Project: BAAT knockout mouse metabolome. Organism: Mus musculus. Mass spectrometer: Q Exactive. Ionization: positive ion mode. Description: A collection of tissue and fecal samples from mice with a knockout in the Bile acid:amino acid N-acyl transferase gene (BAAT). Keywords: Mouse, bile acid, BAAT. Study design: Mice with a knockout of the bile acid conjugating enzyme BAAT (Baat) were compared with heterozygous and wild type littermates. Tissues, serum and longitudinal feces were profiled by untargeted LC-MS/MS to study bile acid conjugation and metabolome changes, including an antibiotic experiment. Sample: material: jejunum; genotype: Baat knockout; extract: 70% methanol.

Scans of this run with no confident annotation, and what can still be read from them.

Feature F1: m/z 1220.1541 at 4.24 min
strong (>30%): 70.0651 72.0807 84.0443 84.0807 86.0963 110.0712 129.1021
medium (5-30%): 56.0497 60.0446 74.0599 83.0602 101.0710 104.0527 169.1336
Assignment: Small ions: 110.0712 C5H8N3+, 86.0963 C5H12N+, 84.0807 C5H10N+. Commonly read as 110.0712 (histidine immonium), 86.0963 (leucine or isoleucine immonium), 84.0807 (lysine or pipecolate immonium), though other structures fit. No confident formula. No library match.

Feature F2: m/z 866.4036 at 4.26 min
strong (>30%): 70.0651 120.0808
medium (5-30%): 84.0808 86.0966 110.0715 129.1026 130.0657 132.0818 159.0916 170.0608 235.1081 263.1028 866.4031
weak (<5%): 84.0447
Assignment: Fragments: 120.0808 C8H10N+, 84.0808 C5H10N+, 70.0651 C4H8N+. C41H56N9O12+; most likely C41H55N9O12 as [M+H]+. No structure assigned. Class: Polypeptides. (p = 0.90).
Possible structures for C41H55N9O12 [M+H]+ (probability): CC(=O)NC(C)C(=O)NC(Cc1ccccc1)C(=O)NC(CC(=O)O)C(=O)NCC(=O)NC(C(=O)NC(Cc1c[nH]c2ccccc12)C(=O)NC(CCCCN)C(=O)O)C(C)O (in silico): 0.12; other: 0.88

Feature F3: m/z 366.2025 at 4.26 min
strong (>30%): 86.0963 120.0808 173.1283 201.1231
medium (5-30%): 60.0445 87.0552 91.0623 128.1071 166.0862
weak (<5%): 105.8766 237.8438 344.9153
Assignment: [M+H]+ of C18H27N3O5; a weak lead is Ser-Leu-Phe, CC(C)CC(NC(=O)C(N)CO)C(=O)NC(Cc1ccccc1)C(=O)O or something close to it. (p = 0.53).
Possible structures for C18H27N3O5 [M+H]+ (probability): Ser-Leu-Phe, CC(C)CC(NC(=O)C(N)CO)C(=O)NC(Cc1ccccc1)C(=O)O: 0.26; Ser-Ile-Phe, CCC(C)C(NC(=O)C(N)CO)C(=O)NC(Cc1ccccc1)C(=O)O: 0.07; other: 0.67

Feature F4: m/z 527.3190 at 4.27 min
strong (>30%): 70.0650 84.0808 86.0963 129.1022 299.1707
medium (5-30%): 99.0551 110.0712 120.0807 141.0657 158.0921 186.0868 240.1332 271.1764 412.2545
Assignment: C24H43N6O7+; most likely C24H42N6O7 as [M+H]+. No structure assigned. Class: Polypeptides. (p = 0.75)

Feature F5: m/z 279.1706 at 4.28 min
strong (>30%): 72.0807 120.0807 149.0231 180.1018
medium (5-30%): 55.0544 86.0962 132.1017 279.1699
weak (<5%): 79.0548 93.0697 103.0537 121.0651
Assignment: Fragments: 180.1018 C10H14NO2+, 120.0807 C8H10N+, 72.0807 C4H10N+. C15H23N2O3+; most likely C15H22N2O3 as [M+H]+. No structure assigned. Class: Carboxylic acids and derivatives. (p = 0.86)

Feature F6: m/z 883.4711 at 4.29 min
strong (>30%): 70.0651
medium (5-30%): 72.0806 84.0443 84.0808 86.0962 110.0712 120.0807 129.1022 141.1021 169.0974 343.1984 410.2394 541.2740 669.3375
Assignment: C38H68N8NaO14+; most likely C19H34N4O7 as [2M+Na]+. No structure assigned. Another ion of the same compound would help confirm this. (p = 0.74)

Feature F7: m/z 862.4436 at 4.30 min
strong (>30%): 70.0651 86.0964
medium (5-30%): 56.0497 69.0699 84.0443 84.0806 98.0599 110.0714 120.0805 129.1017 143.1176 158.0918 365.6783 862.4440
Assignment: Small ions: 86.0964 C5H12N+, 84.0806 C5H10N+, 70.0651 C4H8N+. Commonly read as 86.0964 (leucine or isoleucine immonium), 84.0806 (lysine or pipecolate immonium), 70.0651 (proline immonium), though other structures fit. No confident formula. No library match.

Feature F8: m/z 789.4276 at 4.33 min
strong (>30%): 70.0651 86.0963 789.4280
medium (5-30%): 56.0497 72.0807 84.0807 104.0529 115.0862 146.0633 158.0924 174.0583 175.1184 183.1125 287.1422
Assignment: Peaks explained: 86.0963 C5H12N+, 72.0807 C4H10N+, 70.0651 C4H8N+. Best ion formula, uncertain: C33H61N10O10S+. (p = 0.71)

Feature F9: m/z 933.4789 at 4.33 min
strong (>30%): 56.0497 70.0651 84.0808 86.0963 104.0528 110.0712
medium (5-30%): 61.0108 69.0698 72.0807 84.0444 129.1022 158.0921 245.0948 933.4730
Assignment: Best ion formula, uncertain: C46H65N10O11+. Another ion of the same compound would help confirm this. (p = 0.72)

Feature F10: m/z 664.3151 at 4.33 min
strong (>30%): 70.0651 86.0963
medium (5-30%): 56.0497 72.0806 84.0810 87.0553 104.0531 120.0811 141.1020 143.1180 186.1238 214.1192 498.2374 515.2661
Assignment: Fragment formulas: 143.1180 C7H15N2O+, 104.0531 C4H10NS+, 86.0963 C5H12N+, 84.0810 C5H10N+, 72.0806 C4H10N+, 70.0651 C4H8N+. C27H50N7O8S2+; most likely C27H49N7O8S2 as [M+H]+. No structure assigned. (p = 0.88).
Possible structures for C27H49N7O8S2 [M+H]+ (probability): CCC(C)C(NC(=O)CNC(=O)C(N)CCSC)C(=O)NC(CC(N)=O)C(=O)NC(C(=O)NC(CCSC)C(=O)O)C(C)C (in silico): 0.12; other: 0.88

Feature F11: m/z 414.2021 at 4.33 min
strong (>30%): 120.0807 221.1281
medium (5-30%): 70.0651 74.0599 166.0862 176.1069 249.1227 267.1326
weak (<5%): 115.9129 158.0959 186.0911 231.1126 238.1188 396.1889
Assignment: Fragment formulas: 249.1227 C13H17N2O3+, 221.1281 C12H17N2O2+, 176.1069 C11H14NO+, 120.0807 C8H10N+. Likely Phe-Thr-Phe, CC(O)C(NC(=O)C(N)Cc1ccccc1)C(=O)NC(Cc1ccccc1)C(=O)O or a close isomer (C22H27N3O5, [M+H]+). Class: Polypeptides. (p = 0.73).
Possible structures for C22H27N3O5 [M+H]+ (probability): Phe-Thr-Phe, CC(O)C(NC(=O)C(N)Cc1ccccc1)C(=O)NC(Cc1ccccc1)C(=O)O: 0.73; other: 0.27

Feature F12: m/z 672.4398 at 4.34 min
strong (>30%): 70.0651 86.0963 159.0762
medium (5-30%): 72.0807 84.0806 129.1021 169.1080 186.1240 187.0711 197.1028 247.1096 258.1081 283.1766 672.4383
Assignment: C30H58N9O8+; most likely C30H57N9O8 as [M+H]+. No structure assigned. This scan alone may not settle the call. (p = 0.77)

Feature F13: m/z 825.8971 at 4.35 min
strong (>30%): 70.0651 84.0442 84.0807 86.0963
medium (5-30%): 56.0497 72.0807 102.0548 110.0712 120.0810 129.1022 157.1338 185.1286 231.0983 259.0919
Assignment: Small ions: 86.0963 C5H12N+, 84.0807 C5H10N+, 70.0651 C4H8N+. Commonly read as 86.0963 (leucine or isoleucine immonium), 84.0807 (lysine or pipecolate immonium), 70.0651 (proline immonium), though other structures fit. No confident formula. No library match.

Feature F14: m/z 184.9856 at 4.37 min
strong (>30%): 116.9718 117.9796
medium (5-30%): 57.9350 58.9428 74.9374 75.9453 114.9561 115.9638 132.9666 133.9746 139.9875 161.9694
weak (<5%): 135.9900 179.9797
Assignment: Reads as inorganic or metal-containing ion. (p = 0.80)

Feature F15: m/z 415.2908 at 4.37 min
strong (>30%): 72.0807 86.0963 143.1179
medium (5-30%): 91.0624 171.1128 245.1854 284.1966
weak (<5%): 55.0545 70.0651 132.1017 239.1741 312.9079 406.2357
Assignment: Main product ions: 143.1179 C7H15N2O+, 86.0963 C5H12N+, 72.0807 C4H10N+. [M+H]+ of C20H38N4O5; a weak lead is CC(C)CC(NC(=O)C(CC(C)C)NC(=O)C(NC(=O)C(C)N)C(C)C)C(=O)O or something close to it. Class: Polypeptides. (p = 0.51)
